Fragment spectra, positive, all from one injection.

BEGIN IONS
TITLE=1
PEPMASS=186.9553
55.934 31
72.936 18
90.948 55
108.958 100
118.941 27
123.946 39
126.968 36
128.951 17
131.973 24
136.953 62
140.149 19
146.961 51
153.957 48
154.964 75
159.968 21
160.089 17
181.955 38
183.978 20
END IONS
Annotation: Reads as inorganic or metal-containing ion. Eluted at 0.7 min.

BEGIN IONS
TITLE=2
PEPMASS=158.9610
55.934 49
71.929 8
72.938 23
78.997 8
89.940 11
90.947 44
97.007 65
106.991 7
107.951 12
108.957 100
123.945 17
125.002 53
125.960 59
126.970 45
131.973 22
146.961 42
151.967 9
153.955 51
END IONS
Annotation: Reads as inorganic or metal-containing ion. Eluted at 2.2 min.

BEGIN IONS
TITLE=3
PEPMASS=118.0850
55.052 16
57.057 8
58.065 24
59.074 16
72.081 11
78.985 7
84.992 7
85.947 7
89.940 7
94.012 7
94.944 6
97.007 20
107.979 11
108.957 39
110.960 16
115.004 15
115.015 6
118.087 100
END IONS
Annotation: Neutral losses: C2H4O2 to 58.065. Eluted at 2.2 min.

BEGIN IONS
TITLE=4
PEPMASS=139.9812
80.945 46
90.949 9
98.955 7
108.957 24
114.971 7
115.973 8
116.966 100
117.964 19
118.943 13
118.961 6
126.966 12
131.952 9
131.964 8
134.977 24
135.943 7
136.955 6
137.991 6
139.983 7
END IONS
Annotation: Reads as inorganic or metal-containing ion. Eluted at 2.2 min.

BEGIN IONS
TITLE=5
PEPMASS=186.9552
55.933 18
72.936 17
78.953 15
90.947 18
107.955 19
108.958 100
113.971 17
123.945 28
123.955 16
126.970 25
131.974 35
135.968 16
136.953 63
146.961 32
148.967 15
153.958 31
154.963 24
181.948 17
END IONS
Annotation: Reads as inorganic or metal-containing ion. Eluted at 3.4 min.

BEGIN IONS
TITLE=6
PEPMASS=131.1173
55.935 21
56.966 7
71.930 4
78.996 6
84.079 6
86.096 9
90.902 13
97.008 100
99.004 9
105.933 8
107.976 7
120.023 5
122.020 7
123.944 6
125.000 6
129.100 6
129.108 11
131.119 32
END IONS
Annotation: Best ion formula, uncertain: C6H15N2O+. Some main peaks are unassigned, so the spectrum may be mixed. Eluted at 3.6 min.

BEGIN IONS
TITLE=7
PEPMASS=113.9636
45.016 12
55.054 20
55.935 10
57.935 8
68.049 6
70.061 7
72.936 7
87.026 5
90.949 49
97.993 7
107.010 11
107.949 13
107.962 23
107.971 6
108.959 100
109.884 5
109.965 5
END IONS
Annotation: Reads as inorganic or metal-containing ion. Eluted at 3.7 min.

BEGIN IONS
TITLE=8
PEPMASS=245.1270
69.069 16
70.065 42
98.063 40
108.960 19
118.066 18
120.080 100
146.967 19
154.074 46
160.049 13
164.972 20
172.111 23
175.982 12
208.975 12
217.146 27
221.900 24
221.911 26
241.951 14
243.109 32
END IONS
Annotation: Best ion formula, uncertain: C14H17N2O2+. Eluted at 4.1 min.

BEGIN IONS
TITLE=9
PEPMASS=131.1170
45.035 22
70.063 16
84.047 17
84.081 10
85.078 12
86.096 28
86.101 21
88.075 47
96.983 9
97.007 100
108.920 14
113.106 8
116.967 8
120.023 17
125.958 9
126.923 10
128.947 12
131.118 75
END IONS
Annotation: Best ion formula, uncertain: C6H15N2O+. This scan alone may not settle the call. Some main peaks are unassigned, so the spectrum may be mixed. Eluted at 8.1 min.

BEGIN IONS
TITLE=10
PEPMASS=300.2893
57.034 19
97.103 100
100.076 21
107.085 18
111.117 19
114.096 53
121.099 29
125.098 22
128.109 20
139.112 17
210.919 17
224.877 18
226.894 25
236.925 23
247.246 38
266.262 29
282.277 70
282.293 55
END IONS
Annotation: Ion formula C18H38NO2+; adduct and structure open. Some main peaks are unassigned, so the spectrum may be mixed. Eluted at 9.6 min.

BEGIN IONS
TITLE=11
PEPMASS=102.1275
46.064 7 C2H8N+ (C4H8 lost)
55.065 2
55.073 1
58.030 1
58.065 33 C3H8N+ (C3H8 lost)
59.061 16
60.045 5
72.080 3 C4H10N+ (C2H6 lost)
72.095 1
74.096 22 C4H12N+ (C2H4 lost)
75.098 4
102.128 100 precursor
END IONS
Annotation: [M+H]+ of C6H15N, probably Triethylamine, CCN(CC)CC. Class: Organonitrogen compounds. Eluted at 11.9 min.
Chance of each structure for C6H15N [M+H]+: Triethylamine, CCN(CC)CC, p=82%; other, p=18%

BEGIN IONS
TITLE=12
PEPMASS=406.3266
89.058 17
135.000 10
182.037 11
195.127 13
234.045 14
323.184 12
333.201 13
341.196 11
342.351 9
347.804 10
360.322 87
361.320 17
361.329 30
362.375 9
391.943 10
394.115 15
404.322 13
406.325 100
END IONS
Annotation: Tentative formulas, best first: C20H44N3O5+, score 0.11. Neutral losses: CH2O2 to 360.322. Eluted at 11.9 min.

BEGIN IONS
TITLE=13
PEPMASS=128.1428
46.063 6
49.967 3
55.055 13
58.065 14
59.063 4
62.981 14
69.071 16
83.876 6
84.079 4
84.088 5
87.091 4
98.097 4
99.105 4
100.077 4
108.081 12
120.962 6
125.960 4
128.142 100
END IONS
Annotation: Best ion formula, uncertain: C8H18N+. Eluted at 12.7 min.

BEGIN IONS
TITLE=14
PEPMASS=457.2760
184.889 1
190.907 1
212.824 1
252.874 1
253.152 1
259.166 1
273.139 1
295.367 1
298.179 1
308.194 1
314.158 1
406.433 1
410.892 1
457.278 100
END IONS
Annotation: Best ion formula, uncertain: C22H42NaO8+. This scan alone may not settle the call. Eluted at 12.7 min.

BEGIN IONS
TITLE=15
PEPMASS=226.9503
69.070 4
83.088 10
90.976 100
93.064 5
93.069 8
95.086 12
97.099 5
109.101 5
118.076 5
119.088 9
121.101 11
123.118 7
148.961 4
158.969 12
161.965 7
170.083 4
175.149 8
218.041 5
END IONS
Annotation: No annotation. Eluted at 13.2 min.

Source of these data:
Mass spectrometer: UHPLC-ESI-MS qTof
Run type: blank
Data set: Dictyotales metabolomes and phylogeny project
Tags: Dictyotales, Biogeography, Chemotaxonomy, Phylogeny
